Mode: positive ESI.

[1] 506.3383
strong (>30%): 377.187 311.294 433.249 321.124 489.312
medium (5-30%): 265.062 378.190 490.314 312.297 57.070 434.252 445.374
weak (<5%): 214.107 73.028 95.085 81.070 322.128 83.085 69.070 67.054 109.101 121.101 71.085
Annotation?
Ion formula probably C29H49NO4P+. Retention time: 565 s.
Peak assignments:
  m/z 57.070 C4H9+
  m/z 81.070 C6H9+
  m/z 95.085 C7H11+
  m/z 265.062 C13H14O4P+
  m/z 321.124 C17H22O4P+
  m/z 377.187 C21H30O4P+
  m/z 433.249 C25H38O4P+
  m/z 489.312 C29H46O4P+

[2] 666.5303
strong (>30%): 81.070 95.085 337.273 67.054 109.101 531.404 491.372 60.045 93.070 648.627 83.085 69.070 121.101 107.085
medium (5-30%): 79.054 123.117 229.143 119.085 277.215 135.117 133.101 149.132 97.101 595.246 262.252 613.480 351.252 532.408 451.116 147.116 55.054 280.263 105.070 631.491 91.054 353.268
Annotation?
Ion formula probably C39H72NO7+. Another ion of the same compound would help confirm this. Retention time: 572 s.
Peak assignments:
  m/z 55.054 C4H7+
  m/z 67.054 C5H7+
  m/z 69.070 C5H9+
  m/z 79.054 C6H7+
  m/z 81.070 C6H9+
  m/z 83.085 C6H11+
  m/z 91.054 C7H7+
  m/z 93.070 C7H9+
  m/z 95.085 C7H11+
  m/z 97.101 C7H13+
  m/z 105.070 C8H9+
  m/z 107.085 C8H11+
  m/z 109.101 C8H13+
  m/z 119.085 C9H11+
  m/z 121.101 C9H13+
  m/z 123.117 C9H15+
  m/z 133.101 C10H13+
  m/z 135.117 C10H15+
  m/z 147.116 C11H15+
  m/z 149.132 C11H17+
  m/z 229.143 C12H21O4+
  m/z 262.252 C18H32N+
  m/z 277.215 C18H29O2+
  m/z 280.263 C18H34NO+
  m/z 337.273 C21H37O3+
  m/z 351.252 C21H35O4+
  m/z 353.268 C21H37O4+
  m/z 491.372 C30H51O5+
  m/z 613.480 C39H65O5+
  m/z 631.491 C39H67O6+

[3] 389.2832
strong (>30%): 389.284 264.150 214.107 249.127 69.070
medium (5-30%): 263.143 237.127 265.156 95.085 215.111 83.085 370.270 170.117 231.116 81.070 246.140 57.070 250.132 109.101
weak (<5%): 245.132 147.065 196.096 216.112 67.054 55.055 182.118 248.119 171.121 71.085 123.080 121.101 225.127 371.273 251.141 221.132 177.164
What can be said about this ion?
By mass alone: 170.117 C9H16NO2+, 109.101 C8H13+, 95.085 C7H11+, 83.085 C6H11+, 81.070 C6H9+, 69.070 C5H9+, 57.070 C4H9+. Retention time: 564 s.

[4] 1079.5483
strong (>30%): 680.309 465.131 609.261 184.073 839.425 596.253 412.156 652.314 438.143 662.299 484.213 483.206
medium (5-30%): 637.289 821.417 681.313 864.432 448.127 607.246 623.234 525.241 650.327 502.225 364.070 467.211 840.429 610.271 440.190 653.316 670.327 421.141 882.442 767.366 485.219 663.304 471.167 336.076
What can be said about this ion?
Unassigned. Retention time: 564 s.

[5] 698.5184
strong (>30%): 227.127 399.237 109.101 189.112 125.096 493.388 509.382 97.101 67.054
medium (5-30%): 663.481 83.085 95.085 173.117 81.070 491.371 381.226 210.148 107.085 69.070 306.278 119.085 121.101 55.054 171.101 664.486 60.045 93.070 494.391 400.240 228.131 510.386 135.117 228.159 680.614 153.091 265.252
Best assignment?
Ion formula probably C39H72NO9+. Retention time: 571 s.
Peak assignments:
  m/z 55.054 C4H7+
  m/z 67.054 C5H7+
  m/z 69.070 C5H9+
  m/z 81.070 C6H9+
  m/z 83.085 C6H11+
  m/z 93.070 C7H9+
  m/z 95.085 C7H11+
  m/z 97.101 C7H13+
  m/z 107.085 C8H11+
  m/z 109.101 C8H13+
  m/z 119.085 C9H11+
  m/z 121.101 C9H13+
  m/z 125.096 C8H13O+
  m/z 135.117 C10H15+
  m/z 153.091 C9H13O2+
  m/z 171.101 C9H15O3+
  m/z 173.117 C9H17O3+
  m/z 189.112 C9H17O4+
  m/z 210.148 C12H20NO2+
  m/z 227.127 C12H19O4+
  m/z 228.159 C12H22NO3+
  m/z 265.252 C18H33O+
  m/z 306.278 C20H36NO+
  m/z 381.226 C21H33O6+
  m/z 399.237 C21H35O7+
  m/z 491.371 C30H51O5+
  m/z 493.388 C30H53O5+
  m/z 509.382 C30H53O6+
  m/z 663.481 C39H67O8+

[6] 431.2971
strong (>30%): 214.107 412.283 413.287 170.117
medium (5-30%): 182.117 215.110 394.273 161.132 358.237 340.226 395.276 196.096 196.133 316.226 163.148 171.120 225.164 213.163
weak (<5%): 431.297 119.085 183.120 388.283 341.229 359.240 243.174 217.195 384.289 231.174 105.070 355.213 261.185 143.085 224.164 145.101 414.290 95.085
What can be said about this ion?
[M+H]+ of C26H39NO4; best candidate, uncertain: CCC(C)c1c(O)c(C(=O)C2C3C(C)CC(C)CC3C=CC2C2(C)OC2C)c(O)n1C. The selected precursor is its M+1 isotope peak. Retention time: 572 s.

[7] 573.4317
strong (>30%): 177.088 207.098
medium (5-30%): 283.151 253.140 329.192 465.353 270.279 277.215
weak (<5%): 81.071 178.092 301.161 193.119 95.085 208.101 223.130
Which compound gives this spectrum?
No annotation. Retention time: 571 s.

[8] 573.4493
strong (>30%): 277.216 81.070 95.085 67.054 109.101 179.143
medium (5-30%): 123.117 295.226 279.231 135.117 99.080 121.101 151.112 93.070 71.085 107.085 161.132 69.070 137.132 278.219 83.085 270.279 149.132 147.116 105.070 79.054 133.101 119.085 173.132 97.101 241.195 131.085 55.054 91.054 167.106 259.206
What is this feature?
Ion formula probably C36H61O5+. Retention time: 566 s.
Peak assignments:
  m/z 55.054 C4H7+
  m/z 67.054 C5H7+
  m/z 69.070 C5H9+
  m/z 71.085 C5H11+
  m/z 79.054 C6H7+
  m/z 81.070 C6H9+
  m/z 83.085 C6H11+
  m/z 91.054 C7H7+
  m/z 93.070 C7H9+
  m/z 95.085 C7H11+
  m/z 97.101 C7H13+
  m/z 99.080 C6H11O+
  m/z 105.070 C8H9+
  m/z 107.085 C8H11+
  m/z 109.101 C8H13+
  m/z 119.085 C9H11+
  m/z 121.101 C9H13+
  m/z 123.117 C9H15+
  m/z 131.085 C10H11+
  m/z 133.101 C10H13+
  m/z 135.117 C10H15+
  m/z 137.132 C10H17+
  m/z 147.116 C11H15+
  m/z 149.132 C11H17+
  m/z 151.112 C10H15O+
  m/z 161.132 C12H17+
  m/z 167.106 C10H15O2+
  m/z 173.132 C13H17+
  m/z 179.143 C12H19O+
  m/z 241.195 C18H25+
  m/z 259.206 C18H27O+
  m/z 277.216 C18H29O2+
  m/z 279.231 C18H31O2+
  m/z 295.226 C18H31O3+

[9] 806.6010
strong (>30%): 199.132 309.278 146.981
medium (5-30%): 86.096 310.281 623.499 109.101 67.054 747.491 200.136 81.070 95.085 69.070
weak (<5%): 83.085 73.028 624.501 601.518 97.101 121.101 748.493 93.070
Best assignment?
By mass alone: 109.101 C8H13+, 95.085 C7H11+, 86.096 C5H12N+, 81.070 C6H9+, 69.070 C5H9+, 67.054 C5H7+. Retention time: 562 s.

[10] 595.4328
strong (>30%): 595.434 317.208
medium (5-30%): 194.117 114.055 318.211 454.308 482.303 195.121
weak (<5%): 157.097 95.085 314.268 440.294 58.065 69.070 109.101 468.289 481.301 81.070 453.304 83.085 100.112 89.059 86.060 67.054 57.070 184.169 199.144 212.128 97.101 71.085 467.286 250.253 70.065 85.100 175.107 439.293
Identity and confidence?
Likely formula C36H60O5 ([M+Na]+, ion C36H60NaO5+). This scan alone may not settle the call. Retention time: 567 s.
Peak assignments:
  m/z 67.054 C5H7+
  m/z 69.070 C5H9+
  m/z 81.070 C6H9+
  m/z 83.085 C6H11+
  m/z 95.085 C7H11+
  m/z 109.101 C8H13+
  m/z 317.208 C18H30NaO3+
  m/z 595.434 C36H60NaO5+ precursor

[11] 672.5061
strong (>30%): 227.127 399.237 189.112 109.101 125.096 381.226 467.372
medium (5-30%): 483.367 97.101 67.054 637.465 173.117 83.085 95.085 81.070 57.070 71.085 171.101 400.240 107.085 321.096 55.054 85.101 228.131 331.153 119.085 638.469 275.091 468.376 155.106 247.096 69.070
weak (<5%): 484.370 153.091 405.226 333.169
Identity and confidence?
Ion formula probably C37H70NO9+. Retention time: 568 s.
Peak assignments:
  m/z 55.054 C4H7+
  m/z 57.070 C4H9+
  m/z 67.054 C5H7+
  m/z 69.070 C5H9+
  m/z 71.085 C5H11+
  m/z 81.070 C6H9+
  m/z 83.085 C6H11+
  m/z 85.101 C6H13+
  m/z 95.085 C7H11+
  m/z 97.101 C7H13+
  m/z 107.085 C8H11+
  m/z 109.101 C8H13+
  m/z 119.085 C9H11+
  m/z 125.096 C8H13O+
  m/z 153.091 C9H13O2+
  m/z 155.106 C9H15O2+
  m/z 171.101 C9H15O3+
  m/z 173.117 C9H17O3+
  m/z 189.112 C9H17O4+
  m/z 227.127 C12H19O4+
  m/z 247.096 C14H15O4+
  m/z 275.091 C15H15O5+
  m/z 331.153 C19H23O5+
  m/z 333.169 C19H25O5+
  m/z 399.237 C21H35O7+
  m/z 467.372 C28H51O5+
  m/z 483.367 C28H51O6+
  m/z 637.465 C37H65O8+

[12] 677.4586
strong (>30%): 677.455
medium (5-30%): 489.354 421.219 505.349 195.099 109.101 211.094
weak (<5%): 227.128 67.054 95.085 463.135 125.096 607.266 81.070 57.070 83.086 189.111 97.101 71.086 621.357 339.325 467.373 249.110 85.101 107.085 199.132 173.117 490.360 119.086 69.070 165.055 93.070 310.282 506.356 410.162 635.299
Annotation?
Ion formula probably C37H66NaO9+. Retention time: 569 s.
Peak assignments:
  m/z 57.070 C4H9+
  m/z 67.054 C5H7+
  m/z 69.070 C5H9+
  m/z 71.086 C5H11+
  m/z 81.070 C6H9+
  m/z 83.086 C6H11+
  m/z 85.101 C6H13+
  m/z 93.070 C7H9+
  m/z 95.085 C7H11+
  m/z 97.101 C7H13+
  m/z 107.085 C8H11+
  m/z 109.101 C8H13+
  m/z 119.086 C9H11+
  m/z 125.096 C8H13O+
  m/z 165.055 C9H9O3+
  m/z 173.117 C9H17O3+
  m/z 189.111 C9H17O4+
  m/z 195.099 C9H16NaO3+
  m/z 199.132 C11H19O3+
  m/z 211.094 C9H16NaO4+
  m/z 227.128 C12H19O4+
  m/z 249.110 C12H18NaO4+
  m/z 339.325 C22H43O2+
  m/z 421.219 C21H34NaO7+
  m/z 467.373 C28H51O5+
  m/z 489.354 C28H50NaO5+
  m/z 505.349 C28H50NaO6+
  m/z 677.455 C37H66NaO9+ precursor

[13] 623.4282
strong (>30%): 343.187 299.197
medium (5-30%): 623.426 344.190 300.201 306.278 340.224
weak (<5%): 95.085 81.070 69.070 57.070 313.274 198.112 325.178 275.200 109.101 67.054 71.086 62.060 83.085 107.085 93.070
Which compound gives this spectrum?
Ion formula probably C39H59O6+. This spectrum alone may not be enough to confirm it. Retention time: 568 s.

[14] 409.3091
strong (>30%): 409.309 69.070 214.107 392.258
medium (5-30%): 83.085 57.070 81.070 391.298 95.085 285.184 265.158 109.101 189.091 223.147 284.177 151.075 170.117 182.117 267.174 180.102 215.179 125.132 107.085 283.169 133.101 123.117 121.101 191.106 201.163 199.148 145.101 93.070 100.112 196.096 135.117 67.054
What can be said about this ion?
Ion formula probably C28H41O2+. Retention time: 562 s.
Peak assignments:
  m/z 57.070 C4H9+
  m/z 67.054 C5H7+
  m/z 69.070 C5H9+
  m/z 81.070 C6H9+
  m/z 83.085 C6H11+
  m/z 93.070 C7H9+
  m/z 95.085 C7H11+
  m/z 107.085 C8H11+
  m/z 109.101 C8H13+
  m/z 121.101 C9H13+
  m/z 123.117 C9H15+
  m/z 125.132 C9H17+
  m/z 133.101 C10H13+
  m/z 135.117 C10H15+
  m/z 145.101 C11H13+
  m/z 151.075 C9H11O2+
  m/z 189.091 C12H13O2+
  m/z 191.106 C12H15O2+
  m/z 199.148 C15H19+
  m/z 201.163 C15H21+
  m/z 215.179 C16H23+
  m/z 223.147 C17H19+
  m/z 265.158 C19H21O+
  m/z 267.174 C19H23O+
  m/z 283.169 C19H23O2+
  m/z 284.177 C19H24O2+•
  m/z 285.184 C19H25O2+
  m/z 391.298 C28H39O+
  m/z 409.309 C28H41O2+ precursor

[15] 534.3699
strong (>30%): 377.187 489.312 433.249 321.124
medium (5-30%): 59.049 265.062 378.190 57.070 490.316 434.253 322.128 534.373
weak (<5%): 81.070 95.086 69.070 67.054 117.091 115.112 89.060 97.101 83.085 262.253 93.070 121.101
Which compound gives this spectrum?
Precursor loses C2H7N to 489.312. By mass alone: 59.049 C3H7O+, 57.070 C4H9+. Ranked ion formulas (unconfirmed): C31H53NO4P+ (score 0.16, explains 84%). Retention time: 565 s.

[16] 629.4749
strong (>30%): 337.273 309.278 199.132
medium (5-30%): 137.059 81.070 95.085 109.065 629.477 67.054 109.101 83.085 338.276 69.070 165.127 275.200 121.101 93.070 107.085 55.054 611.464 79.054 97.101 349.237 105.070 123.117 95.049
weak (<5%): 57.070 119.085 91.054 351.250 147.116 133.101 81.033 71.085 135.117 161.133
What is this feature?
Ion formula probably C37H66NaO6+. Retention time: 570 s.
Peak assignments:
  m/z 55.054 C4H7+
  m/z 57.070 C4H9+
  m/z 67.054 C5H7+
  m/z 69.070 C5H9+
  m/z 79.054 C6H7+
  m/z 81.070 C6H9+
  m/z 83.085 C6H11+
  m/z 91.054 C7H7+
  m/z 93.070 C7H9+
  m/z 95.049 C6H7O+
  m/z 95.085 C7H11+
  m/z 97.101 C7H13+
  m/z 105.070 C8H9+
  m/z 107.085 C8H11+
  m/z 109.065 C7H9O+
  m/z 109.101 C8H13+
  m/z 119.085 C9H11+
  m/z 121.101 C9H13+
  m/z 123.117 C9H15+
  m/z 133.101 C10H13+
  m/z 137.059 C8H9O2+
  m/z 147.116 C11H15+
  m/z 165.127 C11H17O+
  m/z 199.132 C11H19O3+
  m/z 275.200 C18H27O2+
  m/z 309.278 C20H37O2+
  m/z 337.273 C21H37O3+
  m/z 349.237 C21H33O4+
  m/z 351.250 C19H36NaO4+
  m/z 611.464 C37H64NaO5+
  m/z 629.477 C37H66NaO6+ precursor

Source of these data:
Species: Alternaria
Instrument: Q Exactive
Time: 3 weeks
Material: fungal culture extract
Method: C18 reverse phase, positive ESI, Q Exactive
Extract: ethyl acetate
Study: Chemical and Genetic Fungal Diversity
Accession: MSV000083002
